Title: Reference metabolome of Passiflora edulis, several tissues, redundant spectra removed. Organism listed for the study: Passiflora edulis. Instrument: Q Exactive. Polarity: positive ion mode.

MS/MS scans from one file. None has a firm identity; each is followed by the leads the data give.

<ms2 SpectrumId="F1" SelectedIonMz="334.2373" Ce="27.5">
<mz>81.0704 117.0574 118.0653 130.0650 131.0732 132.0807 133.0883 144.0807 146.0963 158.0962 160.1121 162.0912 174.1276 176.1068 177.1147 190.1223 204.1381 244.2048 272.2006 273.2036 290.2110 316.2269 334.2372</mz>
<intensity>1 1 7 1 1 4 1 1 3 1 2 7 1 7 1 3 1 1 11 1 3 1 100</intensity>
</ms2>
Likely formula C20H31NO3 ([M+H]+, ion C20H32NO3+).
Annotated peaks: 334.2372: C20H32NO3+ precursor; 316.2269: C20H30NO2+ (H2O lost); 272.2006: C18H26NO+ (C2H6O2 lost); 204.1381: C13H18NO+; 190.1223: C12H16NO+; 176.1068: C11H14NO+; 174.1276: C12H16N+; 162.0912: C10H12NO+; 160.1121: C11H14N+; 158.0962: C11H12N+; 146.0963: C10H12N+; 144.0807: C10H10N+; 132.0807: C9H10N+; 130.0650: C9H8N+; 118.0653: C8H8N+; 81.0704: C6H9+

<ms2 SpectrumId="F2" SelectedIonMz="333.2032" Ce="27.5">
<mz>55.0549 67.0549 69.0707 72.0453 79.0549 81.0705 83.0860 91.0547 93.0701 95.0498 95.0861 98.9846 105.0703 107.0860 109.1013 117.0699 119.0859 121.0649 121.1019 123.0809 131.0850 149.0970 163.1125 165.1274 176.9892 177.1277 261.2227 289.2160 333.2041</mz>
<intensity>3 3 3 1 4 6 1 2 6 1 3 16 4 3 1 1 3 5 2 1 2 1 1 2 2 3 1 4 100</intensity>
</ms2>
Tentative composition C18H30NaO4+.
Annotated peaks: 333.2041: C18H30NaO4+ precursor; 177.1277: C12H17O+; 165.1274: C11H17O+; 163.1125: C11H15O+; 149.0970: C10H13O+; 131.0850: C10H11+; 123.0809: C8H11O+; 121.1019: C9H13+; 121.0649: C8H9O+; 119.0859: C9H11+; 117.0699: C9H9+; 109.1013: C8H13+; 107.0860: C8H11+; 105.0703: C8H9+; 95.0861: C7H11+; 95.0498: C6H7O+; 93.0701: C7H9+; 91.0547: C7H7+; 83.0860: C6H11+; 81.0705: C6H9+; 79.0549: C6H7+; 69.0707: C5H9+; 67.0549: C5H7+; 55.0549: C4H7+

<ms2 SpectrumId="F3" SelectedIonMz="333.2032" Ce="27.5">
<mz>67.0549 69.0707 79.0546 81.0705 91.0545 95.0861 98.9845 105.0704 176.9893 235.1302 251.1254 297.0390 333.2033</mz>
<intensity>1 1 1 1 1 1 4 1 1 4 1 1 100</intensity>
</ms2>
Tentative composition C18H30NaO4+.
Annotated peaks: 333.2033: C18H30NaO4+ precursor; 251.1254: C12H20NaO4+ (C6H10 lost); 235.1302: C12H20NaO3+ (C6H10O lost); 105.0704: C8H9+; 95.0861: C7H11+; 91.0545: C7H7+; 81.0705: C6H9+; 79.0546: C6H7+; 69.0707: C5H9+; 67.0549: C5H7+

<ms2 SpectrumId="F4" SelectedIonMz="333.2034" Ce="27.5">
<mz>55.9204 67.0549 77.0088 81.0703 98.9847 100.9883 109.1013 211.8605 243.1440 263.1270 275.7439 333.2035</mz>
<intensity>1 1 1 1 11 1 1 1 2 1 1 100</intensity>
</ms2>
Small ions: 109.1013 C8H13+, 81.0703 C6H9+.

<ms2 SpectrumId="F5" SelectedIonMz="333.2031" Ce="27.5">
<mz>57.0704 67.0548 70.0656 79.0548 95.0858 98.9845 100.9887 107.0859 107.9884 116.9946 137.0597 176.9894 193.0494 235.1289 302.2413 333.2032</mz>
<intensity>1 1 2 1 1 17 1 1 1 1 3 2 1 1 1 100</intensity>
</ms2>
Small ions: 107.0859 C8H11+, 95.0858 C7H11+, 79.0548 C6H7+, 70.0656 C4H8N+, 67.0548 C5H7+, 57.0704 C4H9+.

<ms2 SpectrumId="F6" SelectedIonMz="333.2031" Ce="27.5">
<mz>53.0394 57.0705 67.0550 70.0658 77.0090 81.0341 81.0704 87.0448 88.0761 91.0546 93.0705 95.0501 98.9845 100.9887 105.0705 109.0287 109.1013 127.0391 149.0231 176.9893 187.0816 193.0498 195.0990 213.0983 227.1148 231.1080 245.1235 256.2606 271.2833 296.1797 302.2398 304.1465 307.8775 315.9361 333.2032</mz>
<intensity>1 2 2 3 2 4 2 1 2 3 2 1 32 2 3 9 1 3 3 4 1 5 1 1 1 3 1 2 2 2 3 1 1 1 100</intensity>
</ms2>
Small ions: 127.0391 C6H7O3+, 109.0287 C6H5O2+, 105.0705 C8H9+, 93.0705 C7H9+, 91.0546 C7H7+, 88.0761 C4H10NO+, 81.0341 C5H5O+.

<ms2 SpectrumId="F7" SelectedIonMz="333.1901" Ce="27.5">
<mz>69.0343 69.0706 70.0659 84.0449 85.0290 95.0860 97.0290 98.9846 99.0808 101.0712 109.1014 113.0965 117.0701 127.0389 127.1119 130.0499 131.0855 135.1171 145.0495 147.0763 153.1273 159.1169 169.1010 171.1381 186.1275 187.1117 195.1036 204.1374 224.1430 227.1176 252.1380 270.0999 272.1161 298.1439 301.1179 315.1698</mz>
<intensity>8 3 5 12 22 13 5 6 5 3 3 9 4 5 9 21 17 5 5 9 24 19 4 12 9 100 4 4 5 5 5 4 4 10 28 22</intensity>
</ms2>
Tentative composition C16H29O7+.
Annotated peaks: 187.1117: C13H15O+; 171.1381: C10H19O2+; 159.1169: C12H15+; 153.1273: C10H17O+; 145.0495: C6H9O4+; 135.1171: C10H15+; 131.0855: C10H11+; 127.1119: C8H15O+; 127.0389: C6H7O3+; 113.0965: C7H13O+; 99.0808: C6H11O+; 97.0290: C5H5O2+; 95.0860: C7H11+; 85.0290: C4H5O2+; 69.0343: C4H5O+

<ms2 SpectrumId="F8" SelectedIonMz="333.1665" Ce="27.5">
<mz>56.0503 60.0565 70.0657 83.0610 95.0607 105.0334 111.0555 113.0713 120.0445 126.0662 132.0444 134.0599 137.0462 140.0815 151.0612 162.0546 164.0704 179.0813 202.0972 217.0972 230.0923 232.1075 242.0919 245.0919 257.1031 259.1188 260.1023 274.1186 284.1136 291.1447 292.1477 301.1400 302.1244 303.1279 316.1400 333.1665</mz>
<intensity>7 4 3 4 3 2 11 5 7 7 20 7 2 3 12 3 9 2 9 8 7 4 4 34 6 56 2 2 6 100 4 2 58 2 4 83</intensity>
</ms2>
Tentative composition C15H21N6O3+.
Annotated peaks: 333.1665: C15H21N6O3+ precursor; 302.1244: C14H16N5O3+ (CH5N lost); 259.1188: C13H15N4O2+ (C2H6N2O lost); 257.1031: C13H13N4O2+ (C2H8N2O lost); 245.0919: C13H13N2O3+ (C2H8N4 lost); 230.0923: C12H12N3O2+; 217.0972: C12H13N2O2+; 202.0972: C11H12N3O+; 164.0704: C9H10NO2+; 151.0612: C6H7N4O+; 134.0599: C8H8NO+; 132.0444: C8H6NO+; 126.0662: C5H8N3O+; 120.0445: C7H6NO+; 113.0713: C5H9N2O+; 111.0555: C5H7N2O+; 83.0610: C4H7N2+; 56.0503: C3H6N+

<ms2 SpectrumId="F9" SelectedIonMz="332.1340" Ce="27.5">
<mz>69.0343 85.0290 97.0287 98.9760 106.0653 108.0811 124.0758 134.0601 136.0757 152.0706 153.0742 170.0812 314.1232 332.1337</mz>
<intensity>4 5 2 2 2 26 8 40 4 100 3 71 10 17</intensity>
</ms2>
Tentatively Pyridoxine + O-Hex, Cc1ncc(COC2OC(CO)C(O)C(O)C2O)c(CO)c1O or a related isomer (C14H21NO8, [M+H]+). Class: Pyridines and derivatives.
Annotated peaks: 332.1337: C14H22NO8+ precursor; 314.1232: C14H20NO7+ (H2O lost); 170.0812: C8H12NO3+; 152.0706: C8H10NO2+; 134.0601: C8H8NO+; 124.0758: C7H10NO+; 108.0811: C7H10N+; 85.0290: C4H5O2+
Structure candidates for C14H21NO8 [M+H]+, most likely first: Pyridoxine + O-Hex, Cc1ncc(COC2OC(CO)C(O)C(O)C2O)c(CO)c1O, p=0.24; Cc1ncc(COCC2OC(O)C(O)C(O)C2O)c(CO)c1O, p=0.06; Cc1ncc(COC2(CO)OC(CO)C(O)C2O)c(CO)c1O, p=0.04; none of these, p=0.66

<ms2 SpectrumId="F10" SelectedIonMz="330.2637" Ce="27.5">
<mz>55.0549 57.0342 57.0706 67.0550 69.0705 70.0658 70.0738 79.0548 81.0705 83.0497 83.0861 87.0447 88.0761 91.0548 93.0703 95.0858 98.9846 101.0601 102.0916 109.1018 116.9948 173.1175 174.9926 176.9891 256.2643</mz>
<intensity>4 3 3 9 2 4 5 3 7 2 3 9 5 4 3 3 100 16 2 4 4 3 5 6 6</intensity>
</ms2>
Likely formula C18H32O4 ([M+NH4]+, ion C18H36NO4+). Much of the strong signal is not assigned to this ion.

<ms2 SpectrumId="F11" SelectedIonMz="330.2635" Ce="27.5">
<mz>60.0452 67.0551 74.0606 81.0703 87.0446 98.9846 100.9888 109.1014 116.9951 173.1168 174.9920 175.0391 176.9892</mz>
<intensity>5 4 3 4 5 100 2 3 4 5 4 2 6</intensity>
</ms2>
Likely formula C18H32O4 ([M+NH4]+, ion C18H36NO4+). Much of the strong signal is not assigned to this ion.

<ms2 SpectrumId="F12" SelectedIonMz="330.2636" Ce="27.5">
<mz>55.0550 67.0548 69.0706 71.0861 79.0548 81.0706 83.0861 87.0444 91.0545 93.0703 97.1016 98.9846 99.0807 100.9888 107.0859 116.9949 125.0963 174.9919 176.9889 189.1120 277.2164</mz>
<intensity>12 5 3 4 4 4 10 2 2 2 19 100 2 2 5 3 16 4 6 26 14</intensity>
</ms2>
Likely formula C18H32O4 ([M+NH4]+, ion C18H36NO4+). Much of the strong signal is not assigned to this ion.

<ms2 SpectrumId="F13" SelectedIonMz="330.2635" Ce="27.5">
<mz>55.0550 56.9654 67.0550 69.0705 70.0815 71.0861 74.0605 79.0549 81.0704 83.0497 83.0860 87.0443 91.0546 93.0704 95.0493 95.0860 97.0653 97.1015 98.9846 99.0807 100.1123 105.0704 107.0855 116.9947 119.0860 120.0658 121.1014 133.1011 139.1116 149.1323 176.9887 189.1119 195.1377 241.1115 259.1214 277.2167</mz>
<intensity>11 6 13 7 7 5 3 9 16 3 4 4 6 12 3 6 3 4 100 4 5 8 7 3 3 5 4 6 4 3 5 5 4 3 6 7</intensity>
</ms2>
The ion is C18H36NO4+. Much of the strong signal is not assigned to this ion.

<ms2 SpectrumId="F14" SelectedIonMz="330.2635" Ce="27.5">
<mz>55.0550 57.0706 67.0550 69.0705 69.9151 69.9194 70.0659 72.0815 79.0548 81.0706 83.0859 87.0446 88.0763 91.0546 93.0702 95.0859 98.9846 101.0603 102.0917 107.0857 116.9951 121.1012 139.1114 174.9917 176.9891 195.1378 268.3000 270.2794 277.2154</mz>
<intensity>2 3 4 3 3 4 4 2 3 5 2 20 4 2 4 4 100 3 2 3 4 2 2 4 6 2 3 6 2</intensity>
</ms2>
Likely formula C18H32O4 ([M+NH4]+, ion C18H36NO4+). Much of the strong signal is not assigned to this ion.

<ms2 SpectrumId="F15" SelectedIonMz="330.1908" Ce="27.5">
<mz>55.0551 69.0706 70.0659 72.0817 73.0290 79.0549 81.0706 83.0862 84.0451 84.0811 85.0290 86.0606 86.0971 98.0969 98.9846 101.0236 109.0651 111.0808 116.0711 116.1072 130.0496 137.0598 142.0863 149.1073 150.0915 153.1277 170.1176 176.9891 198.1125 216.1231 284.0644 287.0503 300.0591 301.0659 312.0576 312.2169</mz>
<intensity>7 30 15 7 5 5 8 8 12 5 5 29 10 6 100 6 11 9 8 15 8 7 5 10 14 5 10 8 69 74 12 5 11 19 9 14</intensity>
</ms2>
Likely formula C16H27NO6 ([M+H]+, ion C16H28NO6+).
Annotated peaks: 216.1231: C10H18NO4+; 198.1125: C10H16NO3+; 170.1176: C9H16NO2+; 153.1277: C10H17O+; 150.0915: C9H12NO+; 142.0863: C7H12NO2+; 137.0598: C8H9O2+; 130.0496: C5H8NO3+; 116.1072: C6H14NO+; 116.0711: C5H10NO2+; 111.0808: C7H11O+; 109.0651: C7H9O+; 101.0236: C4H5O3+; 98.0969: C6H12N+; 86.0971: C5H12N+; 86.0606: C4H8NO+; 85.0290: C4H5O2+; 84.0811: C5H10N+; 84.0451: C4H6NO+; 83.0862: C6H11+; 81.0706: C6H9+; 79.0549: C6H7+; 73.0290: C3H5O2+; 72.0817: C4H10N+; 70.0659: C4H8N+; 69.0706: C5H9+; 55.0551: C4H7+

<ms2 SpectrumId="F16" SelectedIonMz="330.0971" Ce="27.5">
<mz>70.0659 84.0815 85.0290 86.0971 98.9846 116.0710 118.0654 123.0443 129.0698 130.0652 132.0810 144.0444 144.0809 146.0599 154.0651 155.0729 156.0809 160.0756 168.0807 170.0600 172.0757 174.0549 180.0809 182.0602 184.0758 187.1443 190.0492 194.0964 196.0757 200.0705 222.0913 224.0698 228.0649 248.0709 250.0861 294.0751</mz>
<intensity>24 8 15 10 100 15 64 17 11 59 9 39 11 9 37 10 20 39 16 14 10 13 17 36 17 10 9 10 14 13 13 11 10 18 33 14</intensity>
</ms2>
Likely formula C17H15NO6 ([M+H]+, ion C17H16NO6+).
Annotated peaks: 250.0861: C16H12NO2+ (CH4O4 lost); 248.0709: C16H10NO2+ (CH6O4 lost); 222.0913: C15H12NO+; 200.0705: C12H10NO2+; 196.0757: C13H10NO+; 194.0964: C14H12N+; 184.0758: C12H10NO+; 182.0602: C12H8NO+; 180.0809: C13H10N+; 174.0549: C10H8NO2+; 172.0757: C11H10NO+; 170.0600: C11H8NO+; 168.0807: C12H10N+; 160.0756: C10H10NO+; 156.0809: C11H10N+; 155.0729: C11H9N+•; 154.0651: C11H8N+; 146.0599: C9H8NO+; 144.0809: C10H10N+; 144.0444: C9H6NO+; 132.0810: C9H10N+; 130.0652: C9H8N+; 129.0698: C10H9+; 123.0443: C7H7O2+; 118.0654: C8H8N+; 116.0710: C5H10NO2+; 85.0290: C4H5O2+; 84.0815: C5H10N+; 70.0659: C4H8N+
